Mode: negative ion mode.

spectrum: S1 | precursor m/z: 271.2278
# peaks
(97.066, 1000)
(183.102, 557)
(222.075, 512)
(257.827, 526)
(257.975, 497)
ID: Best ion formula, uncertain: C16H31O3-. The spectrum may be mixed. Observed at 28.5 min. Collision energy 30.

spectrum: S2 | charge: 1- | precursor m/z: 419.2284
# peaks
(57.035, 384) "C3H5O-"
(59.014, 1000) "C2H3O2-"
(113.061, 477) "C6H9O2-"
(210.868, 381)
ID: Best ion formula, uncertain: C20H35O9-. Estimated probability 0.64. The spectrum may be mixed. Observed at 28.5 min. Collision energy 30.

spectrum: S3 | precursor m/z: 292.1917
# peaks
(59.014, 1000) "C2H3O2-"
(61.988, 925)
(126.910, 260)
(145.147, 250)
(193.159, 293) "C13H21O- loss of C4H5NO2"
(220.259, 226)
(248.201, 502) "C16H26NO- loss of CO2"
ID: Best ion formula, uncertain: C17H26NO3-. A better scan would help confirm this. Estimated probability 0.86. The spectrum may be mixed. Observed at 26.3 min. Collision energy 30.

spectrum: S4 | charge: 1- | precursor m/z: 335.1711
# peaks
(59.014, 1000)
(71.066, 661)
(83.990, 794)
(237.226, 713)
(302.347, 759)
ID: Best ion formula, uncertain: C15H27O8-. This ion alone may not settle the call. Some main peaks are unassigned, so the spectrum may be mixed. Observed at 28.9 min. Collision energy 30.

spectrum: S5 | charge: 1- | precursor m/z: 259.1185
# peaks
(59.014, 1000) "C2H3O2-"
(79.080, 224)
(87.009, 968) "C3H3O3-"
(88.920, 252)
(99.045, 313) "C5H7O2-"
(127.038, 307)
(259.119, 947) "precursor"
ID: Ion C12H19O6-, likely [M+HCOO]- of C11H18O4; structure open. Estimated probability 0.78. Observed at 27.9 min. Collision energy 30.

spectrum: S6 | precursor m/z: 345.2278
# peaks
(50.994, 186)
(57.035, 188) "C3H5O-"
(59.014, 1000) "C2H3O2-"
(75.009, 172) "C2H3O3-"
(87.009, 231) "C3H3O3-"
(93.919, 160)
ID: Best ion formula, uncertain: C18H33O6-. Estimated probability 0.85. The spectrum may be mixed. Observed at 19.6 min. Collision energy 30.

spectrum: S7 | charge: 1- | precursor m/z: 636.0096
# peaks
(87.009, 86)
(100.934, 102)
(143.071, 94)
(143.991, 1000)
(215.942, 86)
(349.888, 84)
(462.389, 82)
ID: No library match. Formula: undetermined. Observed at 26.4 min. Collision energy 30.

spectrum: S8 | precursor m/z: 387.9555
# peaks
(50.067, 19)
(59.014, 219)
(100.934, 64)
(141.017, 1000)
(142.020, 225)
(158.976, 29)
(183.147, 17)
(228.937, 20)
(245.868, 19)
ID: Reads as inorganic or metal-containing ion. A better scan would help confirm this. Estimated probability 0.78. The spectrum may be mixed. Observed at 26.3 min. Collision energy 30.

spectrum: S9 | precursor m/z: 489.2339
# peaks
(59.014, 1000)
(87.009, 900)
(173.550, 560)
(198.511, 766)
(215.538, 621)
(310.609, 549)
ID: Best ion formula, uncertain: C23H37O11-. This ion alone may not settle the call. Some main peaks are unassigned, so the spectrum may be mixed. The spectrum may be mixed. Observed at 30.0 min. Collision energy 30.

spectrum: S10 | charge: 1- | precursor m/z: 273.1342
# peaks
(59.014, 741) "C2H3O2-"
(87.009, 499) "C3H3O3-"
(169.087, 449) "C9H13O3-"
(196.231, 332)
(213.078, 1000) "C10H13O5- loss of C3H8O"
(273.135, 984) "precursor"
ID: Best ion formula, uncertain: C13H21O6-. Estimated probability 0.86. Observed at 27.6 min. Collision energy 30.

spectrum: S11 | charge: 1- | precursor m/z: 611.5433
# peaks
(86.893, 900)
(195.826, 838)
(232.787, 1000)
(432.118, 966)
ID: Reads as inorganic or metal-containing ion. Estimated probability 0.65. Observed at 20.3 min. Collision energy 30.

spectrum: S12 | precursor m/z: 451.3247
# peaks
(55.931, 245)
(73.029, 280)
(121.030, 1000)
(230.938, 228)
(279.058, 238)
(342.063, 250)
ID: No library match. Tentative formulas, best first: C27H47O3S- (score 0.20, explains 44%). Observed at 20.6 min. Collision energy 30.

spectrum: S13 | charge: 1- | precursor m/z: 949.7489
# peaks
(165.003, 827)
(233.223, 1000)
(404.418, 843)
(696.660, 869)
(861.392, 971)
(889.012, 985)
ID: Best ion formula, uncertain: C60H101O8-. Some main peaks are unassigned, so the spectrum may be mixed. Observed at 20.6 min. Collision energy 30.

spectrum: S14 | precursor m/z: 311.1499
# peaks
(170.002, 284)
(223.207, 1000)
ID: Best ion formula, uncertain: C16H23O6-. This ion alone may not settle the call. The spectrum may be mixed. Observed at 18.5 min. Collision energy 30.

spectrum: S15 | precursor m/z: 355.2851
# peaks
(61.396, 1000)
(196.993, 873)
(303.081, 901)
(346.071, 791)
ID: Best ion formula, uncertain: C21H39O4-. Some main peaks are unassigned, so the spectrum may be mixed. The spectrum may be mixed. Observed at 20.7 min. Collision energy 30.

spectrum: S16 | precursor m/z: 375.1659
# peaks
(59.014, 1000) "C2H3O2-"
(64.070, 200)
(99.045, 212) "C5H7O2-"
(123.986, 233)
(189.216, 211)
(315.182, 213)
ID: Best ion formula, uncertain: C17H27O9-. This ion alone may not settle the call. Estimated probability 0.90. The spectrum may be mixed. Observed at 19.8 min. Collision energy 30.

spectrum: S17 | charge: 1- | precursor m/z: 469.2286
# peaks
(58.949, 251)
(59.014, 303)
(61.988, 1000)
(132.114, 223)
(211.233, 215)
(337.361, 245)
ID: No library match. Formula: undetermined. The spectrum may be mixed. Observed at 28.3 min. Collision energy 30.

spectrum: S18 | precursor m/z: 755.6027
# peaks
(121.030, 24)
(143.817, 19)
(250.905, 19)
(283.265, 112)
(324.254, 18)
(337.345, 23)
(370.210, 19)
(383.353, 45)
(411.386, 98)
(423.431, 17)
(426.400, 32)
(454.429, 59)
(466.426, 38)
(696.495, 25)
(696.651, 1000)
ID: Best ion formula, uncertain: C44H83O9-. A better scan would help confirm this. Some main peaks are unassigned, so the spectrum may be mixed. Observed at 18.8 min. Collision energy 30.

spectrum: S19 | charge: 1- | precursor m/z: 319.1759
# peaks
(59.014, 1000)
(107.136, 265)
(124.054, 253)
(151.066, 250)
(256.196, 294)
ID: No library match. Formula: undetermined. The spectrum may be mixed. Observed at 20.4 min. Collision energy 30.

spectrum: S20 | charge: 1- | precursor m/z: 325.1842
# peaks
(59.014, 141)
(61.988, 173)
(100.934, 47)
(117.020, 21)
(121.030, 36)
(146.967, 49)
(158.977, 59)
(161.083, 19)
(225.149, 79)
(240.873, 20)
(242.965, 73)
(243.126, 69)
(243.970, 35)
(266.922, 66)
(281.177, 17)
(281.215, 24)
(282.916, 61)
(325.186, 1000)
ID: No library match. Formula: undetermined. The spectrum may be mixed. Observed at 23.0 min. Collision energy 30.

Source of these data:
Instrument: Thermo Orbitrap ID-X Tribrid
Run type: pooled QC
Method: negative mode lipidomics, C18
Sample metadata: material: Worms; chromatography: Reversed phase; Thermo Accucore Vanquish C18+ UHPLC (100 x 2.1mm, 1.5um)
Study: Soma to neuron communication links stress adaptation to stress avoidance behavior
